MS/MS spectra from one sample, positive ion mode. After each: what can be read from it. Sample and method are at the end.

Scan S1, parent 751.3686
263.157 100
261.141 87
70.070 66
326.193 65 C12H28N3O7+
197.142 63
233.144 60
169.145 56 C8H17N4+
136.085 46
166.098 36 C8H12N3O+
489.268 25 C20H37N6O8+
209.107 25
343.221 24 C12H31N4O7+
229.171 23
360.217 21
Call: Likely formula C38H50N6O10 ([M+H]+, ion C38H51N6O10+). This scan alone may not settle the call. Estimated probability 0.84. Retention 292 s.
Candidates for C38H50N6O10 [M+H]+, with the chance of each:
- CC(C)C(NC(=O)C1CCCN1C(=O)C(N)Cc1ccc(O)cc1)C(=O)NC(CCC(=O)O)C(=O)N1CCCC1C(=O)NC(Cc1ccccc1)C(=O)O (0.41)
- CC(C)C(NC(=O)C(N)Cc1ccc(O)cc1)C(=O)N1CCCC1C(=O)NC(CCC(=O)O)C(=O)N1CCCC1C(=O)NC(Cc1ccccc1)C(=O)O (0.03)
- something else (0.56)

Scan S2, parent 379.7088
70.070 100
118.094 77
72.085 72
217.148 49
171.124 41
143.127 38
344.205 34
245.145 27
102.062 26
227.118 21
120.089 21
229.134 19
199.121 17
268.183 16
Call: Fragments with one fitting formula: 171.124 C7H15N4O+. No formula scored well. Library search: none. Retention 311 s.

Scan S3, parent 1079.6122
852.540 100
638.394 51
308.218 49
853.543 41
409.273 34 C23H33N6O+
228.149 23 C14H18N3+
537.340 20
325.209 17 C12H29N4O6+
229.170 17
639.398 16
865.538 16
200.153 16
530.333 14
215.153 14
Call: Likely formula C49H82N12O15 ([M+H]+, ion C49H83N12O15+). This scan alone may not settle the call. Estimated probability 0.87. Retention 298 s.
Candidates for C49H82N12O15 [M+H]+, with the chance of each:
- CCC(C)C(NC(=O)C(N)CC(N)=O)C(=O)N1CCCC1C(=O)N1CCCC1C(=O)NC(CC(C)C)C(=O)NC(C(=O)NC(CCC(N)=O)C(=O)NC(C(=O)N1CCCC1C(=O)NC(C(=O)O)C(C)C)C(C)O)C(C)O (0.18)
- something else (0.82)

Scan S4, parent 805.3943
229.170 100
527.318 87
530.333 74
430.258 32
226.134 31
531.336 23
528.321 23
155.092 23
251.139 22 C11H17N5O2+•
70.070 22
323.193 20 C12H27N4O6+
279.136 14
127.095 12
230.174 11
Call: Likely formula C37H56N8O10S ([M+H]+, ion C37H57N8O10S+). This scan alone may not settle the call. Estimated probability 0.70. Retention 289 s.
Candidates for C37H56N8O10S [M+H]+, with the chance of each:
- CSCCC(N)C(=O)NC(Cc1ccccc1)C(=O)N1CCCC1C(=O)N1CCCC1C(=O)NC(CCC(N)=O)C(=O)NC(CO)C(=O)NC(C(=O)O)C(C)C (in silico) (0.12)
- something else (0.88)

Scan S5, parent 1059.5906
229.171 100
530.333 90
531.336 26
230.173 14
302.170 14 C9H20N9O3+
155.092 12
376.248 11
399.230 5
532.339 4
274.173 4
127.095 3
120.089 3
303.174 3
377.252 2
Call: Ion formula C54H79N10O12+; adduct and structure open. This scan alone may not settle the call. Estimated probability 0.92. Retention 297 s.
Candidates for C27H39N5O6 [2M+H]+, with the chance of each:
- CCC(C)C(NC(=O)C1CCCN1C(=O)C(Cc1ccccc1)NC(=O)C1CCCN1C(=O)CN)C(=O)O (0.30)
- CC(C)CC(NC(=O)C1CCCN1C(=O)C(Cc1ccccc1)NC(=O)C1CCCN1C(=O)CN)C(=O)O (0.16)
- something else (0.54)

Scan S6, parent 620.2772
217.148 100 C9H21N4S+
360.216 87
70.070 58
245.145 39
233.112 33 C13H17N2S+
116.078 32
185.105 25 C7H13N4O2+
263.157 22
361.220 19
261.109 17 C10H17N2O6+
505.246 17 C28H33N4O5+
120.089 16
341.205 15
167.093 15
Call: Likely formula C29H41N5O8S ([M+H]+, ion C29H42N5O8S+). This scan alone may not settle the call. Estimated probability 0.87. Retention 292 s.
Candidates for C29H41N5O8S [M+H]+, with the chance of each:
- CSCCC(NC(=O)C(N)CCC(=O)O)C(=O)N1CCCC1C(=O)NC(Cc1ccccc1)C(=O)N1CCCC1C(=O)O (in silico) (0.18)
- something else (0.82)

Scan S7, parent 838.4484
337.246 100
365.243 85 C16H29N8O2+
230.129 61 C13H16N3O+
594.364 29
252.151 28 C16H18N3+
183.161 24 C9H19N4+
245.145 22
338.249 20
155.092 19
366.246 16
217.148 13
229.170 10
70.069 10
595.367 9
Call: Likely formula C41H59N9O10 ([M+H]+, ion C41H60N9O10+). This scan alone may not settle the call. Estimated probability 0.84. Retention 310 s.
Candidates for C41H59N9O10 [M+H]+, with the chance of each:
- CCC(C)C(NC(=O)C1CCCN1C(=O)CNC(=O)C1CCCN1C(=O)C(Cc1ccccc1)NC(=O)C1CCCN1)C(=O)N1CCCC1C(=O)NC(CC(N)=O)C(=O)O (0.35)
- CC(C)CC(NC(=O)C1CCCN1C(=O)CNC(=O)C1CCCN1C(=O)C(Cc1ccccc1)NC(=O)C1CCCN1)C(=O)N1CCCC1C(=O)NC(CC(N)=O)C(=O)O (in silico) (0.03)
- something else (0.62)

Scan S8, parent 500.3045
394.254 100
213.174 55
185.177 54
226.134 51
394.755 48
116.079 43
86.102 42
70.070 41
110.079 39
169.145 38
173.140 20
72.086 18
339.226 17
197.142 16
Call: Fragments with one fitting formula: 173.140 C7H17N4O+, 169.145 C8H17N4+. No formula scored well. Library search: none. Retention 285 s.

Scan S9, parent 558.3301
360.217 100 C19H28N4O3+•
263.157 54
361.220 20
70.070 20
264.161 8
171.161 5 C8H19N4+
126.063 4
72.086 3
98.067 2
199.158 2
296.218 2
Call: [M+H]+ of C29H43N5O6; probably CC(C)C(N)C(=O)NC(C(=O)N1CCCC1C(=O)N1CCCC1C(=O)NC(Cc1ccccc1)C(=O)O)C(C)C or a near isomer. This scan alone may not settle the call. Estimated probability 0.74. Retention 267 s.
Candidates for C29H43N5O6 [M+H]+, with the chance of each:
- CC(C)C(N)C(=O)NC(C(=O)N1CCCC1C(=O)N1CCCC1C(=O)NC(Cc1ccccc1)C(=O)O)C(C)C (0.74)
- something else (0.26)

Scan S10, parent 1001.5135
365.242 100 C16H29N8O2+
594.364 87
337.246 78 C14H33N4O5+
230.129 52
595.367 25
366.246 19
261.141 19
772.452 18
233.143 15
338.248 14
744.457 13
252.151 13 C16H18N3+
408.219 12
512.320 11
Call: Likely formula C50H68N10O12 ([M+H]+, ion C50H69N10O12+). Class: Carboxylic acids and derivatives. This scan alone may not settle the call. Estimated probability 0.83. Retention 329 s.
Candidates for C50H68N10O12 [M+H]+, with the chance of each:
- CCC(C)C(NC(=O)C1CCCN1C(=O)CNC(=O)C1CCCN1C(=O)C(Cc1ccccc1)NC(=O)C1CCCN1C(=O)C(N)Cc1ccc(O)cc1)C(=O)N1CCCC1C(=O)NC(CC(N)=O)C(=O)O (0.31)
- something else (0.69)

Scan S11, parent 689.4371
229.171 100
223.171 65 C14H23O2+
251.167 48 C18H21N+•
110.079 36
183.162 15 C9H19N4+
230.173 14
211.159 14
178.146 10
70.070 9
224.174 8
252.170 7
439.322 6
138.076 5
342.262 4 C15H32N7O2+
Call: Tentatively CC(C)CC(NC(=O)C1CCCN1C(=O)C(CC(C)C)NC(=O)C1CCCN1C(=O)C(CC(C)C)NC(=O)C(N)Cc1cnc[nH]1)C(=O)O or a related isomer (C34H56N8O7, [M+H]+). This scan alone may not settle the call. Estimated probability 0.50. Retention 282 s.
Candidates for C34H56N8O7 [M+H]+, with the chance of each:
- CC(C)CC(NC(=O)C1CCCN1C(=O)C(CC(C)C)NC(=O)C1CCCN1C(=O)C(CC(C)C)NC(=O)C(N)Cc1cnc[nH]1)C(=O)O (0.25)
- CC(C)CC(N)C(=O)NC(Cc1cnc[nH]1)C(=O)NC(CC(C)C)C(=O)N1CCCC1C(=O)NC(CC(C)C)C(=O)N1CCCC1C(=O)O (0.03)
- something else (0.72)

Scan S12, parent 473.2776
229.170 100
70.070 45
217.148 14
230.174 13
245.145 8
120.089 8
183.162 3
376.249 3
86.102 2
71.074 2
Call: Likely formula C25H36N4O5 ([M+H]+, ion C25H37N4O5+). This scan alone may not settle the call. Estimated probability 0.87. Retention 285 s.
Candidates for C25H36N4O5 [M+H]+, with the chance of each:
- CCC(C)C(NC(=O)C1CCCN1C(=O)C(Cc1ccccc1)NC(=O)C1CCCN1)C(=O)O (in silico) (0.13)
- CC(C)CC(NC(=O)C1CCCN1C(=O)C(Cc1ccccc1)NC(=O)C1CCCN1)C(=O)O (in silico) (0.04)
- something else (0.83)

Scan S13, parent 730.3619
244.183 100
217.149 41 C9H21N4S+
70.070 39
147.123 21
340.156 19
226.171 18
129.111 14
245.186 12
245.145 7
84.086 7
218.152 6
391.262 6
167.093 5
130.095 5
Call: Likely formula C35H51N7O8S ([M+H]+, ion C35H52N7O8S+). This scan alone may not settle the call. Estimated probability 0.88. Retention 278 s.

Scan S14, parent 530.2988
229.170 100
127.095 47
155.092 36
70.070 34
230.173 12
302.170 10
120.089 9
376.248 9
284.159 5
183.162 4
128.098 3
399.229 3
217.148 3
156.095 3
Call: Ion formula C27H40N5O6+; adduct and structure open. This scan alone may not settle the call. Retention 311 s.

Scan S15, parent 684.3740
229.170 100
530.333 56
155.092 20
531.337 18
337.247 17
365.244 17 C20H33N2O4+
251.168 14 C18H21N+•
230.130 11 C13H16N3O+
223.171 10 C14H23O2+
594.365 9
230.174 9
70.070 7
183.162 6
127.095 6
Call: Likely formula C34H49N7O8 ([M+H]+, ion C34H50N7O8+). This scan alone may not settle the call. Estimated probability 0.81. Retention 287 s.

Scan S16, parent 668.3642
229.170 100
440.280 68
212.117 52
70.070 26
184.121 16 C7H14N5O+
201.137 15
441.283 14
167.093 12
230.173 11
309.167 9
195.090 9
440.245 8 C26H34NO5+
326.193 6
213.120 6
Call: Likely formula C30H49N7O10 ([M+H]+, ion C30H50N7O10+). This scan alone may not settle the call. Estimated probability 0.89. Retention 282 s.

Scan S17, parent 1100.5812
594.364 100
365.243 67 C16H29N8O2+
337.246 32
595.367 31
230.129 23
838.500 18
609.380 17
366.246 13
245.145 11
360.216 11 C17H26N7O2+
839.503 9
263.156 8
440.279 8 C23H34N7O2+
217.148 8
Call: Ion formula C55H78N11O13+; adduct and structure open. This scan alone may not settle the call. Estimated probability 0.95. Retention 325 s.

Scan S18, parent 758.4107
344.205 100
227.118 62 C14H15N2O+
217.148 42
70.070 31
199.121 26
245.145 23
229.134 17 C14H17N2O+
345.209 16
588.343 14
268.184 12 C19H24O+•
247.146 12
171.124 8 C7H15N4O+
326.193 7
491.285 6 C20H39N6O8+
Call: Likely formula C37H55N7O10 ([M+H]+, ion C37H56N7O10+). This scan alone may not settle the call. Estimated probability 0.81. Retention 289 s.
Candidates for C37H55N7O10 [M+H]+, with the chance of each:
- CC(NC(=O)C(N)C(C)C)C(=O)N1CCCC1C(=O)NC(Cc1ccccc1)C(=O)N1CCCC1C(=O)NC(CCC(=O)O)C(=O)NC(C(=O)O)C(C)C (in silico) (0.18)
- something else (0.82)

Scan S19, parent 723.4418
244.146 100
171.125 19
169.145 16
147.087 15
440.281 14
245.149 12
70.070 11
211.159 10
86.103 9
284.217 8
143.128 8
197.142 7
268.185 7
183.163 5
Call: Fragments with one fitting formula: 171.125 C7H15N4O+, 169.145 C8H17N4+. No formula scored well. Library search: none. Retention 269 s.

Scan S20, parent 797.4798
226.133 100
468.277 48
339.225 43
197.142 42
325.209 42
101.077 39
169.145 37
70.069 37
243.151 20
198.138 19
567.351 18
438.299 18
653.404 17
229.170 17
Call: Fragments with one fitting formula: 169.145 C8H17N4+. No formula scored well. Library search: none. Retention 327 s.

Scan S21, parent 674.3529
237.151 100 C17H19N+•
70.070 87
217.148 63
120.089 61
226.134 51 C14H16N3+
229.170 45
350.243 43
527.319 35
211.159 33
183.162 33
245.146 31
430.260 26
166.073 26 C6H8N5O+
220.124 20
Call: [M+H]+ of C32H47N7O9; probably CC(C)C(NC(=O)C(CO)NC(=O)C(CCC(N)=O)NC(=O)C1CCCN1C(=O)C1CCCN1C(=O)C(N)Cc1ccccc1)C(=O)O or a near isomer. This scan alone may not settle the call. Estimated probability 0.71. Retention 269 s.
Candidates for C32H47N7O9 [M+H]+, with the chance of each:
- CC(C)C(NC(=O)C(CO)NC(=O)C(CCC(N)=O)NC(=O)C1CCCN1C(=O)C1CCCN1C(=O)C(N)Cc1ccccc1)C(=O)O (0.71)
- something else (0.29)

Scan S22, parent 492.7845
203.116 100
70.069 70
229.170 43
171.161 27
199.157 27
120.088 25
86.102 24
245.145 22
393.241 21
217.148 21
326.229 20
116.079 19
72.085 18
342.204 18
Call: Fragments with one fitting formula: 171.161 C8H19N4+. No formula scored well. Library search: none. Retention 332 s.

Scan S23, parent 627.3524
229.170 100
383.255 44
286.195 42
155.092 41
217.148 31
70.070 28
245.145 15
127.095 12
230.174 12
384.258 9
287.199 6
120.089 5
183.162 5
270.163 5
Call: Ion formula C32H47N6O7+; adduct and structure open. This scan alone may not settle the call. Retention 296 s.

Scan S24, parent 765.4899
244.146 100 C14H18N3O+
213.174 25
229.170 20
530.333 15 C27H48NO9+
169.145 14 C8H17N4+
211.159 13
245.149 13
147.086 13
185.178 12 C9H21N4+
310.234 10 C13H32N3O5+
86.102 9
70.070 9
440.281 8 C27H38NO4+
155.092 8
Call: Likely formula C37H64N8O9 ([M+H]+, ion C37H65N8O9+). This scan alone may not settle the call. Estimated probability 0.72. Retention 302 s.

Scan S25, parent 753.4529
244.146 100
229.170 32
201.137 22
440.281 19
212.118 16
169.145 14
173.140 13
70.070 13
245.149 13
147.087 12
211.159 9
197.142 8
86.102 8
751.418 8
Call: Fragments with one fitting formula: 173.140 C7H17N4O+, 169.145 C8H17N4+. No formula scored well. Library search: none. Retention 268 s.

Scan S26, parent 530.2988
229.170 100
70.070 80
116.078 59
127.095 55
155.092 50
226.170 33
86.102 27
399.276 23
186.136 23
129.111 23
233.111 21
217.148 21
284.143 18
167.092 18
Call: Ion formula C27H40N5O6+; adduct and structure open. This scan alone may not settle the call. Retention 331 s.

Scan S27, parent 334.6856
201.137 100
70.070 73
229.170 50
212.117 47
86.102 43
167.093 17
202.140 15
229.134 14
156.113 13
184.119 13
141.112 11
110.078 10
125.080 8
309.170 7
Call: No formula scored well. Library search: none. Retention 284 s.

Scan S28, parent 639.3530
201.152 100 C14H19N+•
132.089 60
229.149 48
257.146 44 C7H21N4O6+
70.070 15
202.155 14
167.092 11
539.325 9 C30H43N4O5+
395.255 7 C21H35N2O5+
258.149 6
183.161 6 C9H19N4+
230.152 6
211.158 6
84.086 6
Call: Tentative composition C33H47N6O7+. This scan alone may not settle the call. Estimated probability 0.71. Retention 331 s.

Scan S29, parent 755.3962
229.170 100
244.146 71 C14H18N3O+
212.118 57
440.281 35 C27H38NO4+
753.503 30
70.070 26
86.102 20
201.137 17
184.121 15 C7H14N5O+
245.148 14
344.206 12 C13H26N7O4+
230.173 12
173.140 10 C7H17N4O+
227.119 10 C14H15N2O+
Call: Likely formula C33H54N8O12 ([M+H]+, ion C33H55N8O12+). This scan alone may not settle the call. Estimated probability 0.85. Retention 269 s.

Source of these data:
Sample origin: Burkholderia
Acquired on: impact
Extract: solid-phase extraction
Genotype: wild type
Strain: Burkholderia cenocepacia J2315
Medium: LB
Project: Burkholderia trimethoprim LB
MassIVE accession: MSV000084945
